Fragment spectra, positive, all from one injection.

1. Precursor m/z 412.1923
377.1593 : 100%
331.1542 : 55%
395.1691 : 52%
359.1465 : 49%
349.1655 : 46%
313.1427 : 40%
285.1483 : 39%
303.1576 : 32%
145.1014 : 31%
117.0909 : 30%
Small ions: 145.1014 C11H13+. No confident formula. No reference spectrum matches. Elutes at 369 s.

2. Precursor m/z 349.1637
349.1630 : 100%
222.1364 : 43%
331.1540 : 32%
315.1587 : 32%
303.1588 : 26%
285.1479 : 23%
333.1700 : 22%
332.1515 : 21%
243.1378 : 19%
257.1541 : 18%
No confident formula. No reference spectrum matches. Elutes at 371 s.

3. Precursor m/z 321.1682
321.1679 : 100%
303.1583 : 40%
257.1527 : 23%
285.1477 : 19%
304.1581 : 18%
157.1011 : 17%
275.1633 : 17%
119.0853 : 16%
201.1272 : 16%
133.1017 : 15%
Small ions: 157.1011 C12H13+, 133.1017 C10H13+, 119.0853 C9H11+. No confident formula. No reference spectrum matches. Elutes at 373 s.

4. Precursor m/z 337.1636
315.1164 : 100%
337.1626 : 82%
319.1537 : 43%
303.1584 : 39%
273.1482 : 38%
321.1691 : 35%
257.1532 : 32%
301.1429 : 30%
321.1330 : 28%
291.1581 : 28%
No confident formula. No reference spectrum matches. Elutes at 373 s.

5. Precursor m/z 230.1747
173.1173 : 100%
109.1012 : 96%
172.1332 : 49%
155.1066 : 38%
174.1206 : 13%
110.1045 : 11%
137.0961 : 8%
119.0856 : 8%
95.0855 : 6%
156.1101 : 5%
Small ions: 109.1012 C8H13+, 95.0855 C7H11+. No confident formula. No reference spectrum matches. Elutes at 374 s.

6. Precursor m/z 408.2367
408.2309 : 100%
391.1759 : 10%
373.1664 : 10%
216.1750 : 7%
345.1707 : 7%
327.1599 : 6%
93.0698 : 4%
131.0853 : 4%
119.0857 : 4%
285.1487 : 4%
Small ions: 131.0853 C10H11+, 119.0857 C9H11+, 93.0698 C7H9+. No confident formula. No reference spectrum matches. Elutes at 374 s.

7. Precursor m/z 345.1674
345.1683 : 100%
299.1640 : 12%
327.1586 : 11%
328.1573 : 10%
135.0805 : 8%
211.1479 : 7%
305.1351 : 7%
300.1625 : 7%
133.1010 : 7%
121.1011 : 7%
Small ions: 133.1010 C10H13+, 121.1011 C9H13+. No confident formula. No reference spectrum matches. Elutes at 374 s.

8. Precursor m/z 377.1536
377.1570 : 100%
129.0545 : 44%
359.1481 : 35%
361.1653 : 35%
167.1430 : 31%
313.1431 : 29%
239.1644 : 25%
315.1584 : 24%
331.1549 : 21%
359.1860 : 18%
No confident formula. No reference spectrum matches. Elutes at 374 s.

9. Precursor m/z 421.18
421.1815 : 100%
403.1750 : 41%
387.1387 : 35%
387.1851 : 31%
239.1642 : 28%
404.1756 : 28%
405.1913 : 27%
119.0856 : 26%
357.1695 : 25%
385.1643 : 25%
Small ions: 119.0856 C9H11+. No confident formula. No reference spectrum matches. Elutes at 375 s.

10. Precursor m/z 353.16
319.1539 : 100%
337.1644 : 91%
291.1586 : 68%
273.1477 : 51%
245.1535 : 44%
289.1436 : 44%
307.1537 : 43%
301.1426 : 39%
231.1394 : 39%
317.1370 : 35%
No confident formula. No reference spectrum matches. Elutes at 376 s.

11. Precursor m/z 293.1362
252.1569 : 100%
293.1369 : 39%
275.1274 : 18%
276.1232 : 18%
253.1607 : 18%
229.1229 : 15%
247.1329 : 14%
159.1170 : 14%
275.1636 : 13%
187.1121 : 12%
No confident formula. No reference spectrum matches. Elutes at 376 s.

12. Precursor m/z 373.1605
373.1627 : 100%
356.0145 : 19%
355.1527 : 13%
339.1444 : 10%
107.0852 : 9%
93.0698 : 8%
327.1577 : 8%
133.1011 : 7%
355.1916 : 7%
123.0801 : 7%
Small ions: 133.1011 C10H13+, 107.0852 C8H11+, 93.0698 C7H9+. No confident formula. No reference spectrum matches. Elutes at 377 s.

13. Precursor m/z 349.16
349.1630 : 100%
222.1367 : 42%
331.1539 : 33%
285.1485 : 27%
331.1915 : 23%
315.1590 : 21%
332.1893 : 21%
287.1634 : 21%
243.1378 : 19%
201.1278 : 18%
No confident formula. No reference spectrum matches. Elutes at 377 s.

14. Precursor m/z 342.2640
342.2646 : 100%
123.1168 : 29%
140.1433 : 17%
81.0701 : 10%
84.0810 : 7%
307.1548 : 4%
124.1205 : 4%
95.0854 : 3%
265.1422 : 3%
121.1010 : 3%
Small ions: 140.1433 C9H18N+, 123.1168 C9H15+, 121.1010 C9H13+, 95.0854 C7H11+, 84.0810 C5H10N+, 81.0701 C6H9+. No confident formula. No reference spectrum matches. Elutes at 378 s.

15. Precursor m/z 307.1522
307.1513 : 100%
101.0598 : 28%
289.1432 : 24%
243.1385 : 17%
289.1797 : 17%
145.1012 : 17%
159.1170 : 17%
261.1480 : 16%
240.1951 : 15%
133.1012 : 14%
Small ions: 159.1170 C12H15+, 145.1012 C11H13+, 133.1012 C10H13+. No confident formula. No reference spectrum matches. Elutes at 379 s.

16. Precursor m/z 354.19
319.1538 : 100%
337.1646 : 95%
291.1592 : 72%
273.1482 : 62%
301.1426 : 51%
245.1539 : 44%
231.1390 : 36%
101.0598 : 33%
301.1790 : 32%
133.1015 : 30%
Small ions: 133.1015 C10H13+. No confident formula. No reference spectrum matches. Elutes at 379 s.

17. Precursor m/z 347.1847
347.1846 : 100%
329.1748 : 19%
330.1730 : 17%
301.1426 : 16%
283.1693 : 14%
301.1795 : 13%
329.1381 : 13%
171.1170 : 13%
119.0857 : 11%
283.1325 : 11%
Small ions: 171.1170 C13H15+, 119.0857 C9H11+. No confident formula. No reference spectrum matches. Elutes at 380 s.

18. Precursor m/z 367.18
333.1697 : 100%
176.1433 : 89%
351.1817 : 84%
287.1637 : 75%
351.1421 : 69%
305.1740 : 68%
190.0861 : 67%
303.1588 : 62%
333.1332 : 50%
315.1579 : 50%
Reads as metal adduct ion. Estimated probability 0.53. Elutes at 381 s.

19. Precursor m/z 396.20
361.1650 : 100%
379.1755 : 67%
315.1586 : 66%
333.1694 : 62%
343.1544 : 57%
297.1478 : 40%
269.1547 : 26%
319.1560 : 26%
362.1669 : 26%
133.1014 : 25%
Small ions: 133.1014 C10H13+. No confident formula. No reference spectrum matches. Elutes at 381 s.

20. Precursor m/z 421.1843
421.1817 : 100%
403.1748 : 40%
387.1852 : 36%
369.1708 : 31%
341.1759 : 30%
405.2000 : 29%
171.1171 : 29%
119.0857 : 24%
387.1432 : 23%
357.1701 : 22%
Small ions: 171.1171 C13H15+, 119.0857 C9H11+. No confident formula. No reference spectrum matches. Elutes at 381 s.

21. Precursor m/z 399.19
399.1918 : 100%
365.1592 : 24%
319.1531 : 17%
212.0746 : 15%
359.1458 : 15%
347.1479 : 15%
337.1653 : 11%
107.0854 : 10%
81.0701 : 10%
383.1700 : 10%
Small ions: 107.0854 C8H11+, 81.0701 C6H9+. No confident formula. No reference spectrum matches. Elutes at 381 s.

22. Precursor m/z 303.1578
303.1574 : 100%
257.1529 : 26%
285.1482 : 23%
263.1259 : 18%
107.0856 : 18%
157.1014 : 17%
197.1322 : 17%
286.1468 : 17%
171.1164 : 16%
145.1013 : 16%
Small ions: 171.1164 C13H15+, 157.1014 C12H13+, 145.1013 C11H13+, 107.0856 C8H11+. No confident formula. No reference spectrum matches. Elutes at 382 s.

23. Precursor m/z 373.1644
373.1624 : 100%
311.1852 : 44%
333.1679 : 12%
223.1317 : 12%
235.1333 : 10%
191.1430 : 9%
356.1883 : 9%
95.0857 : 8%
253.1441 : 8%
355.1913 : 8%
Small ions: 95.0857 C7H11+. No confident formula. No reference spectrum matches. Elutes at 384 s.

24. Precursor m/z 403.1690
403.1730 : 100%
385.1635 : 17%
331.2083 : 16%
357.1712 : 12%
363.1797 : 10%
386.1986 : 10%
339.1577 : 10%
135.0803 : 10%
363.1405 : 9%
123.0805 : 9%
No confident formula. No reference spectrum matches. Elutes at 385 s.

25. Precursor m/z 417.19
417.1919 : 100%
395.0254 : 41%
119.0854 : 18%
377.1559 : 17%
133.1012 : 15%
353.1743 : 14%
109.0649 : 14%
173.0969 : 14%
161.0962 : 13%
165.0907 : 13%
Small ions: 133.1012 C10H13+, 119.0854 C9H11+. No confident formula. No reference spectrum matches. Elutes at 386 s.

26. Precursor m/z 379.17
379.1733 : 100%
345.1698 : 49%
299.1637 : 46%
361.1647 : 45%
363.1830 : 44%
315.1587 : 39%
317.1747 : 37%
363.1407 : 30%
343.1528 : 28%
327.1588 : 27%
Reads as calcium adduct ion (CaC15H33NO5S+). Estimated probability 0.52. Elutes at 386 s.

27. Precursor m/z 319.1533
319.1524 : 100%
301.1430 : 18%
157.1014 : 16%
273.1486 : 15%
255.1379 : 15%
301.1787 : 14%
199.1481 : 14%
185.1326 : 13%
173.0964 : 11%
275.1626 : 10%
Small ions: 157.1014 C12H13+. No confident formula. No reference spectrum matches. Elutes at 387 s.

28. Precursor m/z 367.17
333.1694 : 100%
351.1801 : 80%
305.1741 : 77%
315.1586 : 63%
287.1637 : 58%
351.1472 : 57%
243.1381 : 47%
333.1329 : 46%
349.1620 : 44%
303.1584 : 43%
Reads as calcium adduct ion (CaC14H33NO5S+). Estimated probability 0.53. Elutes at 388 s.

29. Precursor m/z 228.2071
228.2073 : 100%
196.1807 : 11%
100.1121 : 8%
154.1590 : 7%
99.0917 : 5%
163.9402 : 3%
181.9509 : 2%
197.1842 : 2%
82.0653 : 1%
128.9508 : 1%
Small ions: 154.1590 C10H20N+, 100.1121 C6H14N+, 99.0917 C5H11N2+, 82.0653 C5H8N+. No confident formula. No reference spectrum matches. Elutes at 388 s.

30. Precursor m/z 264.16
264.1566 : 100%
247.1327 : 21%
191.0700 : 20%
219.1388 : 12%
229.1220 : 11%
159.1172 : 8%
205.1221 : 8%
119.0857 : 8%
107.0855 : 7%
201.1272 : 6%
Small ions: 159.1172 C12H15+, 119.0857 C9H11+, 107.0855 C8H11+. No confident formula. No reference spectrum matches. Elutes at 389 s.

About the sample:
Source given for the study: environmental samples
Mass spectrometer: Q Exactive
Preparation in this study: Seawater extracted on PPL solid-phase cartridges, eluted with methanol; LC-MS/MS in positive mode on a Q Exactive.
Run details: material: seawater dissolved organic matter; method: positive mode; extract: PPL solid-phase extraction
Title: Marine DOM Hawaii K-Bay Survey
